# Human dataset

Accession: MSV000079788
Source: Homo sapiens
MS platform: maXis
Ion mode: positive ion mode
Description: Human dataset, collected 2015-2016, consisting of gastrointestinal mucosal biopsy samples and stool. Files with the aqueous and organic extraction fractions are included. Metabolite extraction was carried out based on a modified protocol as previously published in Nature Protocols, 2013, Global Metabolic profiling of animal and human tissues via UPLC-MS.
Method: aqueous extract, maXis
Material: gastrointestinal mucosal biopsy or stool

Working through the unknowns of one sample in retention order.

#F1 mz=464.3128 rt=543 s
(95.084 0.033)  (97.099 0.033)  (98.983 0.077)[H4O4P+]  (119.086 0.030)  (136.930 0.070)  (142.026 0.031)  (155.012 0.181)  (165.170 0.032)  (166.161 0.031)  (197.207 0.033)  (199.957 0.031)  (247.940 0.033)  (259.937 0.031)  (292.299 1.000)[C20H38N+]  (293.303 0.283)  (310.311 0.353)[C20H40NO+]  (311.312 0.108)  (312.315 0.035)  (327.285 0.036)  (390.280 0.120)  (391.279 0.060)  (446.299 0.091)[C23H45NO5P+ loss of H2O]  (447.301 0.082)  (464.309 0.179)[precursor]
-> A weak lead: LPE O-18:2, C23H46NO6P, [M+H]+. This scan alone may not settle the call.

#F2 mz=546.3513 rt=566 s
(104.108 0.281)[C5H14NO+]  (109.029 0.075)[C6H5O2+]  (146.979 0.257)  (150.949 0.074)  (177.917 0.080)  (184.074 0.108)  (220.971 0.077)  (269.077 0.087)  (285.278 0.083)[C18H37O2+]  (318.948 0.082)  (319.065 0.073)  (323.145 0.074)  (325.137 0.073)  (333.996 0.075)  (335.067 0.097)  (341.068 0.082)  (341.301 0.240)[C21H41O3+]  (342.308 0.106)  (354.076 0.073)  (373.029 0.071)  (375.227 0.075)  (400.167 0.082)  (417.872 0.073)  (428.138 0.086)  (432.055 0.086)  (440.706 0.097)  (458.471 0.074)  (473.274 0.083)  (486.255 0.125)  (487.276 1.000)[C23H45NaO7P+ loss of C3H9N]  (488.287 0.244)  (489.269 0.127)  (491.311 0.075)  (496.801 0.079)  (506.406 0.087)  (546.351 0.219)[precursor]
-> A weak lead: LPC 18:0, C26H54NO7P, [M+Na]+.

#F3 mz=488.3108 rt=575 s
(145.997 0.093)[C2H6NNaO3P+]  (150.946 0.185)  (152.053 0.108)  (156.043 0.135)  (163.028 0.093)  (176.993 0.430)  (186.966 0.147)  (192.954 0.185)  (195.011 0.092)  (204.035 0.093)  (224.991 0.108)  (226.941 0.119)  (232.971 0.093)  (242.998 0.158)  (255.095 0.092)  (260.868 0.093)  (312.340 0.117)  (339.002 0.103)  (340.212 0.093)  (365.308 0.131)  (374.965 0.096)  (389.454 0.115)  (399.216 0.111)  (415.189 0.096)  (422.265 0.103)  (427.249 0.111)  (439.892 0.095)  (445.268 1.000)[C21H43NaO6P+ loss of C2H5N]  (446.265 0.320)[C20H42NNaO6P+ loss of C3H6]  (450.284 0.115)  (456.182 0.117)  (457.211 0.125)  (463.261 0.095)  (475.218 0.188)  (476.205 0.153)  (488.310 0.299)[precursor]
-> A weak lead: LPE O-18:1, C23H48NO6P, [M+Na]+.

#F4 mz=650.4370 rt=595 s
(89.059 0.073)  (102.068 0.072)  (144.079 0.072)[C10H10N+]  (184.073 1.000)[C5H15NO4P+]  (184.107 0.105)  (185.079 0.076)[C9H13O4+]  (186.085 0.077)  (187.035 0.074)[C4H12O6P+]  (188.106 0.071)[C12H14NO+]  (196.083 0.068)  (207.114 0.070)[C9H20O3P+]  (210.112 0.071)[C11H16NO3+]  (298.291 0.070)  (319.197 0.076)  (349.678 0.076)  (363.060 0.066)  (387.853 0.071)  (413.846 0.074)  (417.978 0.064)  (422.653 0.068)  (431.256 0.064)[C22H40O6P+]  (433.930 0.073)  (444.869 0.065)  (489.253 0.091)  (493.033 0.069)  (504.053 0.071)  (511.426 0.077)[C31H60O3P+]  (570.018 0.065)  (575.637 0.065)  (601.033 0.076)  (626.294 0.070)  (647.339 0.108)  (648.346 0.081)  (650.437 0.163)[precursor]
-> Probably PC 25:1;O, C33H64NO9P, as [M+H]+.

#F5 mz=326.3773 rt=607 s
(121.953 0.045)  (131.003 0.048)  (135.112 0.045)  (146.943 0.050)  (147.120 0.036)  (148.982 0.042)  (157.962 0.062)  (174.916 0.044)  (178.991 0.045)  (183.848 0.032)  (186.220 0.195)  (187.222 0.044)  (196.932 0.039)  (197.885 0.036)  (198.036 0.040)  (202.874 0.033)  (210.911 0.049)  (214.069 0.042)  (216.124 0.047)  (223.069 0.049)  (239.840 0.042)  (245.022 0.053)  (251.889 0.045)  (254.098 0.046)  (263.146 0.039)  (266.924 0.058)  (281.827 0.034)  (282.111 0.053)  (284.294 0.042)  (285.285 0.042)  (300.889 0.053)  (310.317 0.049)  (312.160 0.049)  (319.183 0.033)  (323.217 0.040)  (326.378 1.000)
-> Best ion formula, uncertain: C22H48N+.

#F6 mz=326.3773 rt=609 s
(115.962 0.009)  (138.043 0.012)  (141.928 0.009)  (147.908 0.008)  (149.965 0.007)  (151.076 0.007)  (154.933 0.008)  (156.145 0.008)  (162.995 0.008)  (184.204 0.028)[C12H26N+]  (185.975 0.009)  (186.221 0.203)[C12H28N+]  (187.225 0.013)  (192.008 0.007)  (194.013 0.010)  (201.016 0.011)  (210.965 0.008)  (211.150 0.010)  (212.958 0.010)  (217.123 0.008)  (221.038 0.011)  (221.997 0.010)  (222.858 0.009)  (224.910 0.010)  (246.723 0.009)  (251.046 0.010)  (257.772 0.008)  (257.903 0.010)  (262.928 0.008)  (267.096 0.013)  (283.935 0.008)  (319.194 0.016)  (323.117 0.008)  (326.377 1.000)[precursor]
-> Tentatively Didecyl-dimethylammonium, CCCCCCCCCC[N+](C)(C)CCCCCCCCCC or a related isomer (C22H48N, [M]+).
Ranked candidates for C22H48N [M]+: Didecyl-dimethylammonium, CCCCCCCCCC[N+](C)(C)CCCCCCCCCC 0.56 | none of these 0.44

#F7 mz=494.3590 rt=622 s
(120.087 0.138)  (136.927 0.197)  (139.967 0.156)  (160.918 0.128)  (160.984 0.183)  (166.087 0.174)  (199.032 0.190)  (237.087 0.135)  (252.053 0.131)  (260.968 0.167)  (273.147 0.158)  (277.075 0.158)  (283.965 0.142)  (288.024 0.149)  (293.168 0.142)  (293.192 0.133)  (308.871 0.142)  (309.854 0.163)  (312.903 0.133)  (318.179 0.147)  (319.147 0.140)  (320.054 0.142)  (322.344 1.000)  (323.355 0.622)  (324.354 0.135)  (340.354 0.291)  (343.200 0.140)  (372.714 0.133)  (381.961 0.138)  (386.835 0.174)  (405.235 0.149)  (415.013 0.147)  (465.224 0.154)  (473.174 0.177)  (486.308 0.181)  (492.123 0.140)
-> Best ion formula, uncertain: C25H53NO6P+. This scan alone may not settle the call. Much of the strong signal is not assigned to this ion.

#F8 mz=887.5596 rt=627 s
(91.052 0.155)  (93.070 0.099)[C7H9+]  (106.004 0.097)  (143.080 0.102)  (171.115 0.104)[C13H15+]  (184.068 0.175)  (203.177 0.223)  (259.202 0.106)  (267.263 0.149)  (277.158 0.102)[C20H21O+]  (283.018 0.523)[C8H12O9P+]  (341.303 0.289)[C21H41O3+]  (342.305 0.218)  (353.268 0.102)[C21H37O4+]  (468.269 0.106)  (472.118 0.099)  (487.771 0.112)  (499.813 0.106)  (552.824 0.117)  (564.811 0.107)  (581.027 0.124)  (605.542 0.106)  (606.567 0.102)  (625.511 0.147)  (626.547 0.101)  (627.532 1.000)[C41H71O4+]  (628.531 0.310)  (629.542 0.655)  (629.665 0.175)  (630.544 0.112)  (670.251 0.101)  (691.376 0.119)[C34H60O12P+]  (695.259 0.130)  (699.326 0.102)  (741.474 0.111)  (742.043 0.112)
-> Ion C47H84O13P+, likely [M+H]+ of C47H83O13P; structure open. Likely class: Glycerophospholipids.

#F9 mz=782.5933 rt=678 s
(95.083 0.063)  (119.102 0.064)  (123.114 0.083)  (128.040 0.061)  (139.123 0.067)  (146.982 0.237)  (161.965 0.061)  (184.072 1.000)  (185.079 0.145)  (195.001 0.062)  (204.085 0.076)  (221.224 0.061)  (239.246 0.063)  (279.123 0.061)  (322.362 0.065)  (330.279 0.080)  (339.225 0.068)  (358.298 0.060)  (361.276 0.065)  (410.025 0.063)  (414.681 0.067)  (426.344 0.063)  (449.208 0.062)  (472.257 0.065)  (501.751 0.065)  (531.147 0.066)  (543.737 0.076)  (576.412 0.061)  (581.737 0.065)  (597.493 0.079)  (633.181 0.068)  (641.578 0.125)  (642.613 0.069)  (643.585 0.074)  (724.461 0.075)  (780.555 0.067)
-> Precursor loses C2H8NO4P to 641.578. By mass alone: 139.123 C8H15N2+.

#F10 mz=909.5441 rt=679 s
(111.079 0.065)  (137.125 0.052)  (141.161 0.062)  (203.047 0.092)  (241.090 0.054)[C8H17O8+]  (244.048 0.059)  (264.284 0.058)  (265.242 0.056)  (275.267 0.069)  (283.019 1.000)  (286.989 0.062)  (287.339 0.055)  (337.276 0.285)  (338.277 0.092)  (339.299 0.055)  (390.067 0.053)  (432.721 0.054)  (472.197 0.053)  (487.670 0.060)  (523.259 0.054)[C22H45NaO10P+]  (547.736 0.066)  (553.789 0.054)  (605.544 0.056)  (623.324 0.055)  (626.817 0.054)  (627.536 0.068)  (628.520 0.084)  (629.561 0.099)  (649.511 0.090)  (651.554 0.095)  (683.102 0.069)  (756.934 0.054)  (765.434 0.057)  (846.608 0.053)  (907.537 0.080)  (909.555 0.195)
-> Probably PI 38:4, C47H83O13P, as [M+Na]+.

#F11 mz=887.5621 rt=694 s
(105.070 0.084)[C8H9+]  (119.086 0.129)[C9H11+]  (125.130 0.092)  (145.105 0.084)  (155.191 0.083)  (204.093 0.087)  (204.182 0.131)  (250.271 0.088)  (261.037 0.120)  (269.223 0.097)  (276.093 0.085)  (283.017 0.666)  (285.040 0.101)[C15H9O6+]  (319.195 0.159)  (322.202 0.085)  (339.224 0.158)  (341.303 0.523)[C21H41O3+]  (342.304 0.239)  (342.930 0.084)  (361.275 0.217)[C23H37O3+]  (395.311 0.131)  (589.796 0.085)  (603.479 0.103)[C34H67O8+]  (605.547 0.173)[C39H73O4+]  (605.641 0.085)  (627.535 1.000)[C41H71O4+]  (628.536 0.558)  (629.548 0.668)[C41H73O4+]  (630.548 0.279)  (631.569 0.140)[C41H75O4+]  (649.376 0.097)  (828.595 0.094)  (831.554 0.096)  (840.354 0.084)  (874.903 0.087)  (885.564 0.091)
-> Probably PI 38:4, C47H83O13P, as [M+H]+.

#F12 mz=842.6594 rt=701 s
(95.088 0.048)  (166.138 0.056)  (171.121 0.059)  (184.072 1.000)[C5H15NO4P+]  (185.076 0.077)  (186.075 0.057)  (188.150 0.051)  (267.269 0.099)[C18H35O+]  (298.054 0.057)  (311.113 0.060)  (337.103 0.048)  (341.305 0.075)[C21H41O3+]  (361.280 0.061)  (468.334 0.051)  (520.340 0.048)[C26H51NO7P+]  (551.487 0.051)  (557.218 0.052)  (580.536 0.084)  (609.710 0.054)  (610.777 0.052)  (636.762 0.061)  (654.558 0.057)[C39H77NO4P+]  (655.562 0.333)  (656.570 0.151)[C39H79NO4P+]  (657.586 0.116)  (658.575 0.077)[C42H76NO4+]  (661.615 0.058)[C43H81O4+]  (662.730 0.049)  (666.629 0.049)  (675.300 0.052)  (780.617 0.060)  (793.565 0.052)  (800.437 0.062)  (839.671 0.052)  (840.667 0.074)  (842.652 0.117)[precursor]
-> Probably PC 40:2, C48H92NO8P, as [M+H]+.

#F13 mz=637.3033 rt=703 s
(138.057 0.056)  (147.118 0.076)  (169.088 0.050)  (186.087 0.050)  (189.159 0.044)  (239.047 0.178)  (257.043 0.043)  (264.273 0.074)  (282.279 0.047)  (292.991 0.055)  (295.113 0.056)[C22H15O+]  (309.165 0.050)[C24H21+]  (328.130 0.056)  (337.025 0.204)  (338.030 0.056)  (348.076 0.063)  (351.170 0.048)  (372.060 0.050)  (393.083 0.487)[C15H23O8P2+]  (394.085 0.186)  (412.479 0.045)  (428.317 0.045)  (441.768 0.046)  (457.288 0.047)  (469.112 0.079)[C21H27O8P2+]  (486.804 0.043)  (488.114 0.055)  (492.927 0.043)  (525.178 0.310)[C25H35O8P2+]  (526.180 0.097)  (527.171 0.056)  (581.240 1.000)[C29H43O8P2+ loss of C4H8]  (582.240 0.221)  (583.248 0.145)  (634.755 0.046)  (637.301 0.527)[precursor]
-> Best ion formula, uncertain: C33H51O8P2+.
Ranked candidates for C33H50O8P2 [M+H]+: CC(C)(C)c1ccc(OP2(=O)OCC3(CO2)COP(=O)(Oc2ccc(C(C)(C)C)cc2C(C)(C)C)OC3)c(C(C)(C)C)c1 0.32 | none of these 0.68

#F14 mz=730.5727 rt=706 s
(93.072 0.103)  (97.105 0.101)  (98.105 0.098)  (137.130 0.096)  (147.110 0.092)  (156.068 0.103)  (168.034 0.109)  (177.166 0.101)  (184.072 1.000)[C5H15NO4P+]  (195.009 0.096)  (247.249 0.100)  (279.276 0.098)  (287.714 0.093)  (294.312 0.095)  (307.295 0.104)  (308.291 0.198)[C20H38NO+]  (314.115 0.096)  (337.272 0.244)[C21H37O3+]  (339.289 0.942)[C21H39O3+]  (340.296 0.166)  (365.309 0.096)  (368.320 0.093)  (392.289 0.132)[C20H43NO4P+]  (397.024 0.112)  (482.323 0.096)[C23H49NO7P+]  (512.403 0.106)[C26H59NO6P+]  (539.850 0.104)  (543.839 0.118)  (583.834 0.107)  (589.555 0.135)[C39H73O3+]  (590.536 0.100)  (590.579 0.106)  (591.569 0.319)[C39H75O3+]  (592.567 0.171)[C38H74NO3+]  (620.346 0.095)  (664.617 0.101)
-> Best ion formula, uncertain: C41H81NO7P+.

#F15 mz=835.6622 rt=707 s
(95.085 0.136)[C7H11+]  (111.114 0.081)  (146.983 0.291)  (184.073 1.000)  (186.072 0.150)  (204.084 0.101)  (209.003 0.086)  (264.277 0.097)  (306.086 0.091)  (341.306 0.089)  (385.291 0.087)  (426.122 0.084)  (575.510 0.150)  (576.505 0.087)  (577.517 0.199)  (579.531 0.110)  (599.507 0.120)  (605.557 0.089)  (606.870 0.083)  (631.586 0.084)  (650.513 0.103)  (650.595 0.106)  (651.533 0.511)  (652.599 0.382)  (653.547 0.210)  (653.600 0.183)  (654.551 0.116)[C37H78NNaO4P+]  (654.618 0.089)  (658.367 0.087)  (663.006 0.082)  (774.573 0.126)  (776.589 0.486)[C44H84NNaO6P+ loss of C3H9N]  (777.592 0.169)  (778.568 0.167)  (833.587 0.107)  (835.663 0.312)[precursor]
-> Best ion formula, uncertain: C47H93N2NaO6P+.

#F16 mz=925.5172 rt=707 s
(94.077 0.081)  (109.104 0.072)  (155.015 0.070)  (184.071 0.138)  (219.174 0.072)[C15H23O+]  (243.013 0.081)  (283.017 0.114)  (319.263 0.068)[C21H35O2+]  (328.080 0.112)  (337.272 1.000)[C21H37O3+]  (338.279 0.208)  (339.276 0.135)  (340.381 0.109)  (341.298 0.090)  (342.331 0.068)  (417.059 0.069)  (423.239 0.079)  (474.253 0.067)  (475.237 0.069)  (522.840 0.067)  (533.249 0.070)[C25H42O10P+]  (542.485 0.067)  (567.824 0.074)  (603.172 0.074)  (603.231 0.067)  (604.534 0.091)  (605.537 0.068)  (667.719 0.069)  (694.372 0.069)  (705.450 0.083)  (728.777 0.071)  (753.330 0.080)[C34H59O14P2+]  (764.305 0.068)  (819.103 0.071)  (922.001 0.111)  (925.508 0.243)[precursor]
-> Tentatively CCCCCC=CCC=CCCCCCCCC(=O)OCC(O)COP(=O)(O)OCC(O)COP(=O)(O)OCC(O)COC(=O)CCCCCCCC=CCC=CCCCCC or a related isomer (C45H82O15P2, [M+H]+).
Ranked candidates for C45H82O15P2 [M+H]+: CCCCCC=CCC=CCCCCCCCC(=O)OCC(O)COP(=O)(O)OCC(O)COP(=O)(O)OCC(O)COC(=O)CCCCCCCC=CCC=CCCCCC 0.45 | DLCL 36:4, CCCCCC=CC=CCCCCCCCCC(=O)OCC(O)COP(=O)(O)OCC(O)COP(=O)(O)OCC(O)COC(=O)CCCCCCCCC=CC=CCCCCC 0.04 | none of these 0.51
